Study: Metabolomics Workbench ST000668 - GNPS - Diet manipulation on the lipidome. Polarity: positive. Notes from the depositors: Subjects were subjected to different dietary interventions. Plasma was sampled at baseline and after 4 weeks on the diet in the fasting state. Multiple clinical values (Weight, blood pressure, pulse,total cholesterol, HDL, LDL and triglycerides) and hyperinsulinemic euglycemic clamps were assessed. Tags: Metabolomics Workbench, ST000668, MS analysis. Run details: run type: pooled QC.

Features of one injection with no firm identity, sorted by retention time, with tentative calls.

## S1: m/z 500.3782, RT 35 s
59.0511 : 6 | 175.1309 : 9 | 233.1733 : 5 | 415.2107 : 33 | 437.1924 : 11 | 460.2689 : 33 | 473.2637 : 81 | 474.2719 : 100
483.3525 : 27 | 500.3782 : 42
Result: Tentative composition C24H54NO9+. Much of the strong signal is not assigned to this ion.

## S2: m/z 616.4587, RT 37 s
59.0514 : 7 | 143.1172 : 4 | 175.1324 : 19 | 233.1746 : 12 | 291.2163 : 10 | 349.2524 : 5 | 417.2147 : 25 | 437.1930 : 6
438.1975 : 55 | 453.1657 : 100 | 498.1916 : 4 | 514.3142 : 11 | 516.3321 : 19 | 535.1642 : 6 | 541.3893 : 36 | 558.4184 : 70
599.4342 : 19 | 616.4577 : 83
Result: Tentative composition C30H66NO11+.

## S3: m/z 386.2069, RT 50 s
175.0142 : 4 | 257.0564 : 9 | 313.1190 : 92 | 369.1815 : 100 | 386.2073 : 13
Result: Tentative composition C19H33NO5P+. Confidence 0.57.
Fragment ions: 175.0142 = C6H8O4P+ | 257.0564 = C11H14O5P+ loss of C8H19N | 313.1190 = C15H22O5P+ loss of C4H11N | 369.1815 = C19H30O5P+ loss of NH3 | 386.2073 = precursor

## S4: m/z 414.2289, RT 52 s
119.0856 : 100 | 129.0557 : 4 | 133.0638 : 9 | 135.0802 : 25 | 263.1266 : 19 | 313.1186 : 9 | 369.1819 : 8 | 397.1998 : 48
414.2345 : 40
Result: C24H32NO5+; most likely C24H28O5 as [M+NH4]+. No structure assigned. Confidence 0.87.
Fragment ions: 119.0856 = C9H11+ | 129.0557 = C6H9O3+ | 133.0638 = C9H9O+ | 135.0802 = C9H11O+ | 263.1266 = C15H19O4+ loss of C9H13NO | 397.1998 = C24H29O5+ loss of NH3

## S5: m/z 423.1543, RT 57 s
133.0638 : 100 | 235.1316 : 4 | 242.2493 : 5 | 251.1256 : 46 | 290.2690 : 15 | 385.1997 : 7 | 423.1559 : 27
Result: Ranked ion formulas (unconfirmed): C23H23N2O6+, score 0.15.

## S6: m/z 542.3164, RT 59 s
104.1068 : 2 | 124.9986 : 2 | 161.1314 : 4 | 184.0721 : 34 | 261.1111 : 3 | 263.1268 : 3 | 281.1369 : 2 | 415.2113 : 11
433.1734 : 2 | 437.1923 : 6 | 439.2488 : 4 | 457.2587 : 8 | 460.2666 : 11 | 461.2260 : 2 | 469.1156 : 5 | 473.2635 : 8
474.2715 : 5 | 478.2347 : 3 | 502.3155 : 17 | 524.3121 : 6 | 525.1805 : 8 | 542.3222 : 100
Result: Tentative composition C26H50NNaO7P+. A better scan would help confirm this. Confidence 0.76.
Fragment ions: 104.1068 = C5H14NO+ | 524.3121 = C26H48NNaO6P+ loss of H2O | 542.3222 = precursor

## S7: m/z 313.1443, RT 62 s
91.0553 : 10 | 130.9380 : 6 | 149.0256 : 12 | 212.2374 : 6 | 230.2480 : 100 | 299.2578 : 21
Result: Ion formula C19H21O4+; adduct and structure open. A better scan would help confirm this. Much of the strong signal is not assigned to this ion.

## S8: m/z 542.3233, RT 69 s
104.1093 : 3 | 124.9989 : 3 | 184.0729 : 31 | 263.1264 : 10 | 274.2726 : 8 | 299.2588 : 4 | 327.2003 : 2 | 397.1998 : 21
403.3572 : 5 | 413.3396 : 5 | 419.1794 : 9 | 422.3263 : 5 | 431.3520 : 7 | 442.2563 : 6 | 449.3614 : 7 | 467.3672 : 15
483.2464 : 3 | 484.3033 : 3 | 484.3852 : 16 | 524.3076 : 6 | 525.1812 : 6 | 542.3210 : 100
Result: Tentatively the lipid LPC 20:5 (C28H48NO7P, [M+H]+). Confidence 0.58.
Fragment ions: 124.9989 = C2H6O4P+ | 184.0729 = C5H15NO4P+ | 263.1264 = C15H19O4+ | 274.2726 = C16H36NO2+ | 299.2588 = C18H35O3+ | 403.3572 = C27H47O2+ loss of CH2NO5P | 422.3263 = C25H44NO4+ loss of C3H5O3P | 449.3614 = C28H49O4+ loss of NO3P | 483.2464 = C25H40O7P+ loss of C3H9N | 542.3210 = precursor

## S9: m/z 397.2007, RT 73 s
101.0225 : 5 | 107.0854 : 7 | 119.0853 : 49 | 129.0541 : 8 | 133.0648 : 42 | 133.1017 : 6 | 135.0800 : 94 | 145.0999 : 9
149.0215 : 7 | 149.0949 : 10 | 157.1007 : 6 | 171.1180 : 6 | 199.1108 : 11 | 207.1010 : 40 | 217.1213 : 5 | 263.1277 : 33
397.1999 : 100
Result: Tentative composition C24H29O5+. Confidence 0.58.
Fragment ions: 101.0225 = C4H5O3+ | 107.0854 = C8H11+ | 119.0853 = C9H11+ | 129.0541 = C6H9O3+ | 133.0648 = C9H9O+ | 133.1017 = C10H13+ | 135.0800 = C9H11O+ | 145.0999 = C11H13+ | 149.0949 = C10H13O+ | 157.1007 = C12H13+ | 171.1180 = C13H15+ | 199.1108 = C14H15O+ loss of C10H14O4 | 207.1010 = C12H15O3+ loss of C12H14O2 | 217.1213 = C14H17O2+ loss of C10H12O3 | 263.1277 = C15H19O4+ loss of C9H10O | 397.1999 = precursor
Possible structures for C24H30O6 [M+H-H2O]+ (probability): Dimethyldibenzylidene sorbitol, Cc1ccc(C2OC3COC(c4ccc(C)c(C)c4)OC3C(C(O)CO)O2)cc1C, p=10% | Cc1cc(C)cc(C2OC3COC(c4cc(C)cc(C)c4)OC3C(C(O)CO)O2)c1, p=3% | other, p=87%

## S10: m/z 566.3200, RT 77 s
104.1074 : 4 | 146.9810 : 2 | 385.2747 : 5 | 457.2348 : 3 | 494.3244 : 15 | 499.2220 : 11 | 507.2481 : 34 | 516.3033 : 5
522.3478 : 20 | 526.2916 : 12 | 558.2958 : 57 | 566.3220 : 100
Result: Ion formula C28H50NNaO7P+; adduct and structure open.

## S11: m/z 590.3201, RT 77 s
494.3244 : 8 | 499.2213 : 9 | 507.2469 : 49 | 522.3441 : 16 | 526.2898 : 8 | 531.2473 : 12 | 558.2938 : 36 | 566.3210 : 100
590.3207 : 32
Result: Tentative composition C30H50NNaO7P+. Another ion of the same compound would help confirm this.

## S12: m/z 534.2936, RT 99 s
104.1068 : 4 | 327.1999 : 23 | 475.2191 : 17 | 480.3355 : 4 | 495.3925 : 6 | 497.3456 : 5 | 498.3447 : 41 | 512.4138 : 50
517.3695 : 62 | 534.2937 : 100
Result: Ion formula C24H50KNO7P+; adduct and structure open. Another ion of the same compound would help confirm this. Much of the strong signal is not assigned to this ion.

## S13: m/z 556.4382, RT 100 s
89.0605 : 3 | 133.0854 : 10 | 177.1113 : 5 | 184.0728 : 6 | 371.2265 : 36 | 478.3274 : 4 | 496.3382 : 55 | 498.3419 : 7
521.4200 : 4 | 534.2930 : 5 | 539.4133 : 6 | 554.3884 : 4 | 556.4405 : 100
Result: Ion formula C28H62NO9+; adduct and structure open.

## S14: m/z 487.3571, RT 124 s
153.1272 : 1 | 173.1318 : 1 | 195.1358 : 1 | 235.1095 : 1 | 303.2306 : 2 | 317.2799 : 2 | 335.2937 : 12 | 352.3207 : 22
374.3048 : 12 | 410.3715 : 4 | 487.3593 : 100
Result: Ion formula C25H52NaO7+; adduct and structure open. Another ion of the same compound would help confirm this.

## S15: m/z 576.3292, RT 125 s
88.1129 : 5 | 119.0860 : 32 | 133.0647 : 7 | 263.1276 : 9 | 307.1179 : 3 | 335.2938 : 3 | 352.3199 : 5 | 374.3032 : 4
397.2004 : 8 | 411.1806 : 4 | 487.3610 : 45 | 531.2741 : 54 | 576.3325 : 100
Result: Ranked ion formulas (unconfirmed): C28H51NO9P+, score 0.18. Precursor loses C2H7N to 531.2741. By mass alone: 119.0860 C9H11+, 88.1129 C5H14N+.

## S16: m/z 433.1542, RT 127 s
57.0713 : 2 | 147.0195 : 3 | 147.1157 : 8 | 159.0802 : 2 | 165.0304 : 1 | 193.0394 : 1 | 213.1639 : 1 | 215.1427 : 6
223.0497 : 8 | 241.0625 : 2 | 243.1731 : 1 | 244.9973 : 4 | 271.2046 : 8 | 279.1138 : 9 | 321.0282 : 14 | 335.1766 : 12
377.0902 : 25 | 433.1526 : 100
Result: Precursor loses C4H8 to 377.0902, H3PO4 to 335.1766. By mass alone: 57.0713 C4H9+.

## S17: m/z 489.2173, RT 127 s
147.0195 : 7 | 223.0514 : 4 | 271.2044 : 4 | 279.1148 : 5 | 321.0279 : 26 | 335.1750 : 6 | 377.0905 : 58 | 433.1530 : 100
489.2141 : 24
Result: Tentative composition C23H39O7P2+. Another ion of the same compound would help confirm this. Confidence 0.74.
Fragment ions: 147.0195 = C5H8O3P+ | 271.2044 = C19H27O+ | 279.1148 = C15H20O3P+ | 321.0279 = C11H15O7P2+ loss of C12H24 | 377.0905 = C15H23O7P2+ loss of C8H16 | 433.1530 = C19H31O7P2+ loss of C4H8 | 489.2141 = precursor

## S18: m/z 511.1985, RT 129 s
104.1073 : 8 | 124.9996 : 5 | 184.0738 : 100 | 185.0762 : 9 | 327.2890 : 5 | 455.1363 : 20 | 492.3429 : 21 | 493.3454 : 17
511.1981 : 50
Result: Precursor loses C4H8 to 455.1363. By mass alone: 104.1073 C5H14NO+.

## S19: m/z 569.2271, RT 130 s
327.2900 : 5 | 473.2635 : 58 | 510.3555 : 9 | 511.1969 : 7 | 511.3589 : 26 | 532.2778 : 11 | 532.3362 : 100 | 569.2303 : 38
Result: Tentative composition C33H38KO6+. Another ion of the same compound would help confirm this. Much of the strong signal is not assigned to this ion.

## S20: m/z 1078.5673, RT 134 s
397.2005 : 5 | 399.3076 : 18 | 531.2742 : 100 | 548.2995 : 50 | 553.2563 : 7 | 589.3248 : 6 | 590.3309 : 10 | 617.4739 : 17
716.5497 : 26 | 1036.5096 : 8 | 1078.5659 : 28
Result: Tentative composition C66H80NO12+. Another ion of the same compound would help confirm this. Much of the strong signal is not assigned to this ion.

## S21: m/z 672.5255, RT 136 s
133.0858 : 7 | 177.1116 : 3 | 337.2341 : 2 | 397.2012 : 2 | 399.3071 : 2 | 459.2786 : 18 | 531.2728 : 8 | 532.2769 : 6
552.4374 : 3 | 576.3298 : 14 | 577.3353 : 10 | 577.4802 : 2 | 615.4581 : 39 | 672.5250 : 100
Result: C34H74NO11+; most likely C34H70O11 as [M+NH4]+. No structure assigned.

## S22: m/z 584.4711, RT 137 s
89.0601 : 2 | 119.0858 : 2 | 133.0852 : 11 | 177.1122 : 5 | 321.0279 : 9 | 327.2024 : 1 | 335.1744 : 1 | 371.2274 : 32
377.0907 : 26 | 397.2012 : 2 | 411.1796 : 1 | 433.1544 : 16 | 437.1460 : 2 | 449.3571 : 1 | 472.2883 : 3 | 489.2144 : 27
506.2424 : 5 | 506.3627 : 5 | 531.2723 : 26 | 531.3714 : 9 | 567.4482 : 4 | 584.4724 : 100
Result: Tentatively CCCCCCCCCCCCCCOCCOCCOCCOCCOCCOCCOCCOCCO or a related isomer (C30H62O9, [M+NH4]+).
